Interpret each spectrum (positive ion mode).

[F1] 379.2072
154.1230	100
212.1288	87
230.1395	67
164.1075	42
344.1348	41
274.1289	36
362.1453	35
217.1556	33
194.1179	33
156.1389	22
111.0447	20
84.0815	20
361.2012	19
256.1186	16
Ion C16H31N2O8+, likely [M+H]+ of C16H30N2O8; structure open. It comes off at 1.5 min.
Assigned peaks: 84.0815: C5H10N+; 111.0447: C6H7O2+; 154.1230: C9H16NO+; 156.1389: C9H18NO+; 164.1075: C10H14NO+; 194.1179: C11H16NO2+; 212.1288: C11H18NO3+; 217.1556: C10H21N2O3+; 230.1395: C11H20NO4+; 274.1289: C12H20NO6+

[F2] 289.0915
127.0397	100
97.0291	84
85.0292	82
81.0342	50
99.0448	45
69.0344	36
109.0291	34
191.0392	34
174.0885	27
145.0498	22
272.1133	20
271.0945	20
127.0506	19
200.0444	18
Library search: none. No confident formula. Mass differences fit C6H10O5 to 127.0397, C6H12O6 to 109.0291. Fragments with one fitting formula: 127.0506 C5H7N2O2+, 127.0397 C6H7O3+, 109.0291 C6H5O2+, 99.0448 C5H7O2+, 97.0291 C5H5O2+, 85.0292 C4H5O2+, 81.0342 C5H5O+, 69.0344 C4H5O+. It comes off at 1.5 min.

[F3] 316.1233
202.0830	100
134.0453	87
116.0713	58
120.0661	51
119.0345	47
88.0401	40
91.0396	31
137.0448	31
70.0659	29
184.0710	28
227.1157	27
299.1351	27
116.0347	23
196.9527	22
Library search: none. No confident formula. Fragments with one fitting formula: 120.0661 C4H10NO3+, 119.0345 C4H7O4+, 116.0713 C5H10NO2+, 116.0347 C4H6NO3+, 91.0396 C3H7O3+, 88.0401 C3H6NO2+, 70.0659 C4H8N+. Possible markers: 70.0659 (proline immonium). It comes off at 1.5 min.

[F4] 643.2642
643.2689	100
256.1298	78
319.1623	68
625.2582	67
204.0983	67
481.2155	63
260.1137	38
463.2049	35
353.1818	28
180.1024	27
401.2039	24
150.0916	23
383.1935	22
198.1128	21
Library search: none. No confident formula. Mass differences fit H2O to 625.2582, C6H10O5 to 481.2155, C6H12O6 to 463.2049, C12H20O10 to 319.1623. Fragments with one fitting formula: 150.0916 C9H12NO+. It comes off at 1.5 min.

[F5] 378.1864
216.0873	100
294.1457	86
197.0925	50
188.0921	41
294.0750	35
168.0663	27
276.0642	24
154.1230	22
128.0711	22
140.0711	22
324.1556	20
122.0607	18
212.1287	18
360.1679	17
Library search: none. No confident formula. Mass differences fit 3 H2O to 324.1556. Fragments with one fitting formula: 168.0663 C8H10NO3+, 154.1230 C9H16NO+, 140.0711 C7H10NO2+, 128.0711 C6H10NO2+, 122.0607 C7H8NO+. It comes off at 1.5 min.

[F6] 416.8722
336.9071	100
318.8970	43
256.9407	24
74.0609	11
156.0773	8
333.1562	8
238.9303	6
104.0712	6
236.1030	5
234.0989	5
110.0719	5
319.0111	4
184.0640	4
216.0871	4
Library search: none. No confident formula. Mass differences fit HPO3 to 336.9071, H3PO4 to 318.8970. Fragments with one fitting formula: 156.0773 C6H10N3O2+, 104.0712 C4H10NO2+, 74.0609 C3H8NO+. It comes off at 1.6 min.

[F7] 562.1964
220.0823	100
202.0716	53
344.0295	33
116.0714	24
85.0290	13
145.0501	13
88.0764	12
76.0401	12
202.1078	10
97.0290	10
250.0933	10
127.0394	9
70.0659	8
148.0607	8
Ion C20H36NO17+, likely [M+H]+ of C20H35NO17; structure open. It comes off at 1.6 min.
Assigned peaks: 70.0659: C4H8N+; 76.0401: C2H6NO2+; 85.0290: C4H5O2+; 88.0764: C4H10NO+; 97.0290: C5H5O2+; 116.0714: C5H10NO2+; 127.0394: C6H7O3+; 145.0501: C6H9O4+; 148.0607: C5H10NO4+; 202.0716: C8H12NO5+; 202.1078: C9H16NO4+; 220.0823: C8H14NO6+; 250.0933: C9H16NO7+

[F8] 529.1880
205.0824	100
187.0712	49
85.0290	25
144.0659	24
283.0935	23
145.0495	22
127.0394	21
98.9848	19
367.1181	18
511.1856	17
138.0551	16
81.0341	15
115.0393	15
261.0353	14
Ion C19H33N2O15+, likely [M+H]+ of C19H32N2O15; structure open. Class: Organooxygen compounds. It comes off at 1.6 min.
Assigned peaks: 81.0341: C5H5O+; 85.0290: C4H5O2+; 115.0393: C5H7O3+; 127.0394: C6H7O3+; 138.0551: C7H8NO2+; 144.0659: C6H10NO3+; 145.0495: C6H9O4+; 187.0712: C7H11N2O4+; 205.0824: C7H13N2O5+; 283.0935: C12H15N2O6+

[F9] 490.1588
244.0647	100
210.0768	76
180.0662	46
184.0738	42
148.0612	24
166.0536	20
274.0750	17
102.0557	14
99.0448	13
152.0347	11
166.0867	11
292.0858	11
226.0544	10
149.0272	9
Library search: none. No confident formula. Mass differences fit C12H20O10 to 166.0536. Fragments with one fitting formula: 148.0612 C5H10NO4+, 102.0557 C4H8NO2+, 99.0448 C5H7O2+. It comes off at 1.6 min.

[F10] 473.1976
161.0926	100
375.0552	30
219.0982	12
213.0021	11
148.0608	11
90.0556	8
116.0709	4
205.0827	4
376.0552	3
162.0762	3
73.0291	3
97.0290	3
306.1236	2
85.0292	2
Ion formula probably C17H33N2O13+. This ion alone may not settle the call. It comes off at 1.6 min.
Assigned peaks: 90.0556: C3H8NO2+; 116.0709: C5H10NO2+; 148.0608: C5H10NO4+; 161.0926: C6H13N2O3+; 219.0982: C8H15N2O5+

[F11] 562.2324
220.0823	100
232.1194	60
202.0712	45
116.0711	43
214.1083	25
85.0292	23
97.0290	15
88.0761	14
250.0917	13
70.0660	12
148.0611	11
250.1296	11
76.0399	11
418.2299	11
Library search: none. No confident formula. Fragments with one fitting formula: 148.0611 C5H10NO4+, 116.0711 C5H10NO2+, 97.0290 C5H5O2+, 88.0761 C4H10NO+, 85.0292 C4H5O2+, 76.0399 C2H6NO2+, 70.0660 C4H8N+. It comes off at 1.6 min.

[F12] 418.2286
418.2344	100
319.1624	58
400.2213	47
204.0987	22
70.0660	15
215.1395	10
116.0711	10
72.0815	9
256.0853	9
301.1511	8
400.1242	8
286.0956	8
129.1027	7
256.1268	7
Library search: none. Tentative formulas, best first: C17H32N5O7+ 0.20. Mass differences fit H2O to 400.2213. Fragments with one fitting formula: 129.1027 C6H13N2O+, 116.0711 C5H10NO2+, 72.0815 C4H10N+, 70.0660 C4H8N+. Possible markers: 70.0660 (proline immonium). It comes off at 1.7 min.

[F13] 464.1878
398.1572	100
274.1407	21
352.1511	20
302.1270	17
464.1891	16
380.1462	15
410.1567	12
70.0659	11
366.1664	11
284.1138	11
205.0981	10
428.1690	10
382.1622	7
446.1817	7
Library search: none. Tentative formulas, best first: C18H30N3O11+ 0.63. Top candidate: [M+H]+ of C18H29N3O11. If C18H30N3O11+: assigned ions: 428.1690 C18H26N3O9+, 410.1567 C18H24N3O8+, 398.1572 C17H24N3O8+, 382.1622 C17H24N3O7+, 380.1462 C17H22N3O7+, 366.1664 C17H24N3O6+, 352.1511 C16H22N3O6+, 284.1138 C13H18NO6+, 274.1407 C11H20N3O5+, 205.0981 C11H13N2O2+, 70.0659 C4H8N+. It comes off at 1.7 min.

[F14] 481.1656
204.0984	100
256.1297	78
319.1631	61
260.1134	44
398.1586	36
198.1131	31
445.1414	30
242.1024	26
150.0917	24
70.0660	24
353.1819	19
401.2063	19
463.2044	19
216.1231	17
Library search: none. No confident formula. Fragments with one fitting formula: 150.0917 C9H12NO+, 70.0660 C4H8N+. Possible markers: 70.0660 (proline immonium). It comes off at 1.7 min.

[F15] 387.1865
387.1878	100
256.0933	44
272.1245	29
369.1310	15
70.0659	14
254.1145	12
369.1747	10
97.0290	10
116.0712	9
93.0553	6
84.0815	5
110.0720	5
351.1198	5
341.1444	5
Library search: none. No confident formula. Fragments with one fitting formula: 116.0712 C5H10NO2+, 110.0720 C5H8N3+, 97.0290 C5H5O2+, 93.0553 C3H9O3+, 84.0815 C5H10N+, 70.0659 C4H8N+. Possible markers: 70.0659 (proline immonium). It comes off at 1.7 min.

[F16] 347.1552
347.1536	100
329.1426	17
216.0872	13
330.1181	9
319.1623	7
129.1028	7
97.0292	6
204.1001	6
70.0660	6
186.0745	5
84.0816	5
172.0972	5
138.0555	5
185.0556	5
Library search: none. No confident formula. Mass differences fit CO to 319.1623. Fragments with one fitting formula: 138.0555 C7H8NO2+, 129.1028 C6H13N2O+, 97.0292 C5H5O2+, 84.0816 C5H10N+, 70.0660 C4H8N+. Possible markers: 84.0816 (lysine or pipecolate immonium), 70.0660 (proline immonium). It comes off at 1.7 min.

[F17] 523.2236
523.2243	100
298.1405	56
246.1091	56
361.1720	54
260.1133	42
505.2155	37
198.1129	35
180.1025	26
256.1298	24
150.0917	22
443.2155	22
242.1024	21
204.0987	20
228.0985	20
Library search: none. Tentative formulas, best first: C20H35N4O12+ 0.57. Top candidate: [M+H]+ of C20H34N4O12. If C20H35N4O12+: fragments: 505.2155 C20H33N4O11+, 361.1720 C13H29O11+, 298.1405 C13H20N3O5+, 260.1133 C11H18NO6+, 256.1298 C11H18N3O4+, 246.1091 C9H16N3O5+, 228.0985 C9H14N3O4+, 204.0987 C7H14N3O4+, 198.1129 C10H16NO3+, 180.1025 C10H14NO2+, 150.0917 C9H12NO+. Mass differences fit H2O to 505.2155, C6H10O5 to 361.1720. It comes off at 1.7 min.

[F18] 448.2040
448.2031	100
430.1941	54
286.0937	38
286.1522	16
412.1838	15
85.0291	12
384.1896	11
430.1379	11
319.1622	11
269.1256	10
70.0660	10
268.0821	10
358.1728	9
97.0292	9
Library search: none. No confident formula. Mass differences fit CH2O2 + H2O to 384.1896, C5H7NO3 to 319.1622, C6H10O5 to 286.1522. Fragments with one fitting formula: 97.0292 C5H5O2+, 85.0291 C4H5O2+, 70.0660 C4H8N+. Possible markers: 70.0660 (proline immonium). It comes off at 1.7 min.

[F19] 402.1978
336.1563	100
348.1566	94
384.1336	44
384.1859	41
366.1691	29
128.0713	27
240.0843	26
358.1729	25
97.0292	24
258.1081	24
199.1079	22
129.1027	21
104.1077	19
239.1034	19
Ion formula probably C16H28N5O7+. This ion alone may not settle the call. It comes off at 1.7 min.
Assigned peaks: 97.0292: C5H5O2+; 104.1077: C5H14NO+; 128.0713: C6H10NO2+; 129.1027: C6H13N2O+; 199.1079: C9H15N2O3+; 239.1034: C11H15N2O4+; 240.0843: C6H14N3O7+; 358.1729: C14H24N5O6+ (C2H4O lost)

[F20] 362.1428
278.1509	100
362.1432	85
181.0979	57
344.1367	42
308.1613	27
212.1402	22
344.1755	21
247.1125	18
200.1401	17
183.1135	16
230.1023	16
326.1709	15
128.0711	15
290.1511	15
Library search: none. No confident formula. Mass differences fit C5H8O4 to 230.1023. Fragments with one fitting formula: 128.0711 C6H10NO2+. It comes off at 1.7 min.

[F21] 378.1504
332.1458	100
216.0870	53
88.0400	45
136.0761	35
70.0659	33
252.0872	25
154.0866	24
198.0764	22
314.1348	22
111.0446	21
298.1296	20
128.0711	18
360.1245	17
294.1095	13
Ion formula probably C14H24N3O9+. This ion alone may not settle the call. It comes off at 1.7 min.
Assigned peaks: 70.0659: C4H8N+; 88.0400: C3H6NO2+; 111.0446: C6H7O2+; 128.0711: C6H10NO2+; 136.0761: C8H10NO+; 154.0866: C8H12NO2+; 198.0764: C9H12NO4+; 216.0870: C9H14NO5+; 252.0872: C12H14NO5+; 294.1095: C13H16N3O5+ (CH8O4 lost); 332.1458: C13H22N3O7+ (CH2O2 lost)

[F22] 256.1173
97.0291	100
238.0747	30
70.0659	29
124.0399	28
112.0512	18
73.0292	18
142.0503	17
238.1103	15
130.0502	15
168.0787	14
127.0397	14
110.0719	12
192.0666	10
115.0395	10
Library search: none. No confident formula. Fragments with one fitting formula: 142.0503 C6H8NO3+, 130.0502 C5H8NO3+, 127.0397 C6H7O3+, 124.0399 C6H6NO2+, 115.0395 C5H7O3+, 112.0512 C4H6N3O+, 110.0719 C5H8N3+, 97.0291 C5H5O2+, 73.0292 C3H5O2+, 70.0659 C4H8N+. Possible markers: 70.0659 (proline immonium). It comes off at 1.8 min.

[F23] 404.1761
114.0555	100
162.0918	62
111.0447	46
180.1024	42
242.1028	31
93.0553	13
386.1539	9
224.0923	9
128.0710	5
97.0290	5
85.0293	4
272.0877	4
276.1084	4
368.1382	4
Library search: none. Tentative formulas, best first: C14H30NO12+ 0.88. If C14H30NO12+: fragments: 276.1084 C11H18NO7+, 242.1028 C11H16NO5+, 224.0923 C11H14NO4+, 180.1024 C10H14NO2+, 162.0918 C10H12NO+, 111.0447 C6H7O2+, 97.0290 C5H5O2+, 93.0553 C3H9O3+, 85.0293 C4H5O2+. It comes off at 1.8 min.

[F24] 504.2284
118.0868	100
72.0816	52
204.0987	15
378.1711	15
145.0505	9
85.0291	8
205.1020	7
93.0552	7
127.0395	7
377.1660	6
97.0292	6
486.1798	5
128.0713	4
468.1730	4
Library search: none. No confident formula. Fragments with one fitting formula: 145.0505 C6H9O4+, 127.0395 C6H7O3+, 118.0868 C5H12NO2+, 97.0292 C5H5O2+, 93.0552 C3H9O3+, 85.0291 C4H5O2+, 72.0816 C4H10N+. It comes off at 1.8 min.

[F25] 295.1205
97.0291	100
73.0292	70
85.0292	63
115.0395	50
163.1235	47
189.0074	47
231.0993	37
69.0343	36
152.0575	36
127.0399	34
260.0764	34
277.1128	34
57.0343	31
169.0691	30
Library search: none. Tentative formulas, best first: C14H20N2O3P+ 0.58. Top candidate: [M+H]+ of C14H19N2O3P. Fragments with one fitting formula: 163.1235 C10H15N2+, 115.0395 C5H7O3+, 97.0291 C5H5O2+, 85.0292 C4H5O2+, 73.0292 C3H5O2+, 69.0343 C4H5O+, 57.0343 C3H5O+. It comes off at 1.8 min.

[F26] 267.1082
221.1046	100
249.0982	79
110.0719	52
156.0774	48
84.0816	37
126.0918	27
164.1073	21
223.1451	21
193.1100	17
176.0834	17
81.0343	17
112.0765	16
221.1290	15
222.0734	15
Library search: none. No confident formula. Mass differences fit H2O to 249.0982, CH2O2 to 221.1046, C2H2O3 to 193.1100. Fragments with one fitting formula: 156.0774 C6H10N3O2+, 126.0918 C7H12NO+, 112.0765 C6H10NO+, 110.0719 C5H8N3+, 84.0816 C5H10N+. Possible markers: 110.0719 (histidine immonium), 84.0816 (lysine or pipecolate immonium). It comes off at 1.8 min.

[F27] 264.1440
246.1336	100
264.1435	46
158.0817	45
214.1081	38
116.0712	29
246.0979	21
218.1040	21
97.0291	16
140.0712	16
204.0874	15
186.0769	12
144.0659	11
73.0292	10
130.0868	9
The ion is C11H22NO6+. It comes off at 1.8 min.
Assigned peaks: 73.0292: C3H5O2+; 97.0291: C5H5O2+; 116.0712: C5H10NO2+; 130.0868: C6H12NO2+; 140.0712: C7H10NO2+; 144.0659: C6H10NO3+; 158.0817: C7H12NO3+; 186.0769: C8H12NO4+ (C3H10O2 lost); 204.0874: C8H14NO5+ (C3H8O lost); 214.1081: C10H16NO4+ (CH6O2 lost); 218.1040: C9H16NO5+ (C2H6O lost); 264.1435: C11H22NO6+ precursor

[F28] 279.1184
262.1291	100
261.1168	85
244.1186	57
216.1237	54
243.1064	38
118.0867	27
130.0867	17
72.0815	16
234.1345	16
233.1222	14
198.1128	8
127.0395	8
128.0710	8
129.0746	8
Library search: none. No confident formula. Fragments with one fitting formula: 130.0867 C6H12NO2+, 128.0710 C6H10NO2+, 127.0395 C6H7O3+, 118.0867 C5H12NO2+, 72.0815 C4H10N+. It comes off at 1.8 min.

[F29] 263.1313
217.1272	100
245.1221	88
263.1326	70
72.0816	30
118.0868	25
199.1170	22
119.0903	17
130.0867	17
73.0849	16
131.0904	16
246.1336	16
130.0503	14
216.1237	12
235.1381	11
The ion is C11H20NO6+. What was isolated is the M+1 isotope of that ion. It comes off at 1.8 min.

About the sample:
Source given for the study: cereal vinegar sediment (food)
Instrument: Q Exactive HF-X
Sample metadata: extract: 80% methanol; method: positive mode, HSS T3, Q Exactive HF-X; material: cereal vinegar sediment
Title: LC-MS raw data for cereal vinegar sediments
Tags: cereal vinegar sediment, LC-MS
Repository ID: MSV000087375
